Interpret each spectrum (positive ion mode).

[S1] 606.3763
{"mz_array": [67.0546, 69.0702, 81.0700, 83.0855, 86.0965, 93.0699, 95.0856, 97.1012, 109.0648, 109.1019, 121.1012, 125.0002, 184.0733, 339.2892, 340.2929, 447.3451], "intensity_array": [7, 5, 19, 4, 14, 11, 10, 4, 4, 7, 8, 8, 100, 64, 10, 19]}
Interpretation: Likely formula C30H56NO9P ([M+H]+, ion C30H57NO9P+). Class: Glycerophospholipids. Eluted at 6.8 min.
Annotated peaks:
  447.3451 = C28H47O4+
  339.2892 = C21H39O3+
  184.0733 = C5H15NO4P+
  125.0002 = C2H6O4P+
  121.1012 = C9H13+
  109.1019 = C8H13+
  109.0648 = C7H9O+
  97.1012 = C7H13+
  95.0856 = C7H11+
  93.0699 = C7H9+
  86.0965 = C5H12N+
  83.0855 = C6H11+
  81.0700 = C6H9+
  69.0702 = C5H9+
  67.0546 = C5H7+

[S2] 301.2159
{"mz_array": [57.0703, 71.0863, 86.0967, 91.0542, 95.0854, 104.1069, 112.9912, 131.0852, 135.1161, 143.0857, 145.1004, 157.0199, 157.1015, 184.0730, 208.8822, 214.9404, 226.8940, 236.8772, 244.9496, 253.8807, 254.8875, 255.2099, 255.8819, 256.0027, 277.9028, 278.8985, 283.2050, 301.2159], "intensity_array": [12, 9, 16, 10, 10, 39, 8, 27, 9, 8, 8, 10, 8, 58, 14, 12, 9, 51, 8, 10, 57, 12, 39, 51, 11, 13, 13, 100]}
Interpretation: Precursor loses H2O to 283.2050, CH2O2 to 255.2099. By mass alone: 157.1015 C12H13+, 143.0857 C11H11+, 135.1161 C10H15+, 131.0852 C10H11+, 95.0854 C7H11+, 91.0542 C7H7+, 86.0967 C5H12N+, 71.0863 C5H11+, 57.0703 C4H9+. Possible markers: 91.0542 (benzyl or tropylium). Eluted at 6.8 min.

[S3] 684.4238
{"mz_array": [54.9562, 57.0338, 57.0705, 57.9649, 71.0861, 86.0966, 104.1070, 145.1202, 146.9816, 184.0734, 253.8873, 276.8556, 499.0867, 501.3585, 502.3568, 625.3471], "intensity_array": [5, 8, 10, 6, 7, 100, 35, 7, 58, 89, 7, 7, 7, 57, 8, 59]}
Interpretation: By mass alone: 104.1070 C5H14NO+, 86.0966 C5H12N+, 71.0861 C5H11+, 57.0705 C4H9+, 57.0338 C3H5O+. Possible markers: 104.1070 (choline). Eluted at 6.9 min.

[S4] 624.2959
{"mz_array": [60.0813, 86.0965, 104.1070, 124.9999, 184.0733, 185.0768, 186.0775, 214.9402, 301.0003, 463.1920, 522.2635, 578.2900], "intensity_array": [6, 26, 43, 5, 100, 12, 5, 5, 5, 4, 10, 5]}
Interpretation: By mass alone: 104.1070 C5H14NO+, 86.0965 C5H12N+, 60.0813 C3H10N+. Possible markers: 104.1070 (choline). Eluted at 6.9 min.

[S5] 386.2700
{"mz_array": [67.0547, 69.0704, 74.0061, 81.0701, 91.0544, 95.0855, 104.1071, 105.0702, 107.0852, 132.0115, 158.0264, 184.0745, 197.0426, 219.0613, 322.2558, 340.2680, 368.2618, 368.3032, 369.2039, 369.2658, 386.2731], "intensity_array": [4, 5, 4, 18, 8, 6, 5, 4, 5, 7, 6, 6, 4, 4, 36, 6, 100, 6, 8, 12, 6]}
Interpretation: Ion formula probably C24H36NO3+. The call may need more than this one scan. Eluted at 6.9 min.

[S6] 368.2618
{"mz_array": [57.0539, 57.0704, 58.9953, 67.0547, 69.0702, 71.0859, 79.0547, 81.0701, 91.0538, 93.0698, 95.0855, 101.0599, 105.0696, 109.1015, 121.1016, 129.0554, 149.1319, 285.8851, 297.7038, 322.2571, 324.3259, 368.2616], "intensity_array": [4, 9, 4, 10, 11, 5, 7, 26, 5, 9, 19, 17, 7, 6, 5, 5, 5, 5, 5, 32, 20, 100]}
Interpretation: Ion formula probably C21H38NO2S+. Eluted at 6.9 min.
Annotated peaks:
  368.2616 = precursor
  322.2571 = C20H36NS+ (loss of CH2O2)
  149.1319 = C11H17+
  121.1016 = C9H13+
  109.1015 = C8H13+
  105.0696 = C8H9+
  101.0599 = C5H9O2+
  95.0855 = C7H11+
  93.0698 = C7H9+
  91.0538 = C7H7+
  81.0701 = C6H9+
  79.0547 = C6H7+
  71.0859 = C5H11+
  69.0702 = C5H9+
  67.0547 = C5H7+
  58.9953 = C2H3S+
  57.0704 = C4H9+

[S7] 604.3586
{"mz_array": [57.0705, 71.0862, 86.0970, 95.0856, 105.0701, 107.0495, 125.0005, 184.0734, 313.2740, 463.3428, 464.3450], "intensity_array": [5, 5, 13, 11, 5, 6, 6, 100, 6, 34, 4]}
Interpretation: Ion formula probably C30H55NO9P+. This scan alone may not settle the call. Eluted at 6.9 min.
Annotated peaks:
  463.3428 = C28H47O5+
  313.2740 = C19H37O3+
  184.0734 = C5H15NO4P+
  125.0005 = C2H6O4P+
  107.0495 = C7H7O+
  105.0701 = C8H9+
  95.0856 = C7H11+
  86.0970 = C5H12N+
  71.0862 = C5H11+
  57.0705 = C4H9+

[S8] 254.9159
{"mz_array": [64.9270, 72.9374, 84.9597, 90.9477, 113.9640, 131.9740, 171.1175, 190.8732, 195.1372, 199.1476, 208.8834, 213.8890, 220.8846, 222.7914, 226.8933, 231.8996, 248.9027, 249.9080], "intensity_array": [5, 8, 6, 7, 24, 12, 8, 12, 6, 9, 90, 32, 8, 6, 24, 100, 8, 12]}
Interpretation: Likely inorganic or metal-containing ion. Eluted at 7.0 min.

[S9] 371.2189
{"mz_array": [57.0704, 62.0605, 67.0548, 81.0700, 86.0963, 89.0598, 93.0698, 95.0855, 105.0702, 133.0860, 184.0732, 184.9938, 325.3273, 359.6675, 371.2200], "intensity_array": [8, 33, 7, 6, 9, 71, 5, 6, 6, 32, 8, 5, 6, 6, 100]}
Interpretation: By mass alone: 133.0860 C6H13O3+, 105.0702 C8H9+, 95.0855 C7H11+, 93.0698 C7H9+, 89.0598 C4H9O2+, 86.0963 C5H12N+, 81.0700 C6H9+, 67.0548 C5H7+, 62.0605 C2H8NO+, 57.0704 C4H9+. Possible markers: 133.0860 (polyethylene glycol unit), 89.0598 (polyethylene glycol unit). Formula candidates: C18H31N2O6+ (85% of fragment height). Eluted at 7.0 min.

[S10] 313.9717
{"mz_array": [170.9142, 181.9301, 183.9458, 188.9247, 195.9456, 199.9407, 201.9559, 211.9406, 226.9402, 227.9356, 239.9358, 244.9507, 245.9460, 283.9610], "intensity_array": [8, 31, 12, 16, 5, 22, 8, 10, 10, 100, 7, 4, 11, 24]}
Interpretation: Likely inorganic or metal-containing ion. Eluted at 7.0 min.

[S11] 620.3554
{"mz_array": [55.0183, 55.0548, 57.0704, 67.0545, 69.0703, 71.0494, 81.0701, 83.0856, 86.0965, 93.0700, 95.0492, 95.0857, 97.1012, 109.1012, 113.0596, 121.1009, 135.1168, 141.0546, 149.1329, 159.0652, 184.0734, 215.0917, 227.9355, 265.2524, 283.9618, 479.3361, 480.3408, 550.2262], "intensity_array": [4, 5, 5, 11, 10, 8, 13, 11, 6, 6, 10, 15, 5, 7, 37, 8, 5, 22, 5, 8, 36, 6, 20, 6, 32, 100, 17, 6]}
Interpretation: Precursor loses C2H8NO4P to 479.3361. By mass alone: 141.0546 C7H9O3+, 121.1009 C9H13+, 113.0596 C6H9O2+, 109.1012 C8H13+, 97.1012 C7H13+, 95.0857 C7H11+, 95.0492 C6H7O+, 93.0700 C7H9+, 86.0965 C5H12N+, 83.0856 C6H11+, 81.0701 C6H9+, 71.0494 C4H7O+, 69.0703 C5H9+, 67.0545 C5H7+, 55.0548 C4H7+. Eluted at 7.0 min.

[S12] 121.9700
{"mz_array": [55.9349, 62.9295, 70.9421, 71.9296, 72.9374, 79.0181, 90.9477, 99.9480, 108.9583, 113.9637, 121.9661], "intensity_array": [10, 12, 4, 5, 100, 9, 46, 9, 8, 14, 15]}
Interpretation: Likely inorganic or metal-containing ion. Eluted at 7.0 min.

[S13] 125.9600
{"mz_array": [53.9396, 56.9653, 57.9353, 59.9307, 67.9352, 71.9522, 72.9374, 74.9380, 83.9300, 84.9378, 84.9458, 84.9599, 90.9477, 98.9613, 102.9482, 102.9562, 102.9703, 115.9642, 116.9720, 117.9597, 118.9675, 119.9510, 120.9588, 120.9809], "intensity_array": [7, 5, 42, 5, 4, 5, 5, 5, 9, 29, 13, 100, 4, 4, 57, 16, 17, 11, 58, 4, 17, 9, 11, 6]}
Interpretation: Likely inorganic or metal-containing ion. Eluted at 7.1 min.

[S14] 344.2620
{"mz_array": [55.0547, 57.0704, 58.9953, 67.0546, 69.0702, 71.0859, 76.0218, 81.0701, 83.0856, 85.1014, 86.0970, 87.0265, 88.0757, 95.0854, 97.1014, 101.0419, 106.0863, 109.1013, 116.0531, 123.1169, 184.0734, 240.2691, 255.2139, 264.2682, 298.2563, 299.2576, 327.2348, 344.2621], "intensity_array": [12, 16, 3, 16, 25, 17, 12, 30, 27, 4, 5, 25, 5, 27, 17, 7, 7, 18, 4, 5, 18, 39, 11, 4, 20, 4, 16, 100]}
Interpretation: Precursor loses NH3 to 327.2348, CH2O2 to 298.2563. Formula candidates: C19H38NO2S+ (95% of fragment height). The first would be C19H37NO2S as [M+H]+. If C19H38NO2S+: fragment formulas: 327.2348 C19H35O2S+, 298.2563 C18H36NS+, 264.2682 C18H34N+, 255.2139 C16H31S+, 240.2691 C16H34N+, 123.1169 C9H15+, 116.0531 C5H10NS+, 109.1013 C8H13+, 106.0863 C4H12NO2+, 101.0419 C5H9S+, 97.1014 C7H13+, 95.0854 C7H11+, 88.0757 C4H10NO+, 87.0265 C4H7S+, 86.0970 C5H12N+, 85.1014 C6H13+, 83.0856 C6H11+, 81.0701 C6H9+, 76.0218 C2H6NS+, 71.0859 C5H11+, 69.0702 C5H9+, 67.0546 C5H7+, 58.9953 C2H3S+, 57.0704 C4H9+, 55.0547 C4H7+. Eluted at 7.1 min.

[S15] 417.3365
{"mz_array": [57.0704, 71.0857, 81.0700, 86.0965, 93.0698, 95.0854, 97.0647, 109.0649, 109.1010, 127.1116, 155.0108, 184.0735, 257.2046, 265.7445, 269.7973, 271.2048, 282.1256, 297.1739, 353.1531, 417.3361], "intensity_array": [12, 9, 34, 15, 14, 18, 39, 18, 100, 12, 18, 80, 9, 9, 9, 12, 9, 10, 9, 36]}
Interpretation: By mass alone: 127.1116 C8H15O+, 109.1010 C8H13+, 109.0649 C7H9O+, 97.0647 C6H9O+, 95.0854 C7H11+, 93.0698 C7H9+, 86.0965 C5H12N+, 81.0700 C6H9+, 71.0857 C5H11+, 57.0704 C4H9+. Eluted at 7.1 min.

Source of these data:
Species: Mus musculus
MS platform: Q Exactive
Method: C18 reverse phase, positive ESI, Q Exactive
Material: kidney
Extract: methanol-water (1:1)
Sex: female
Data set: ABX 3D Mouse Plates 17-21
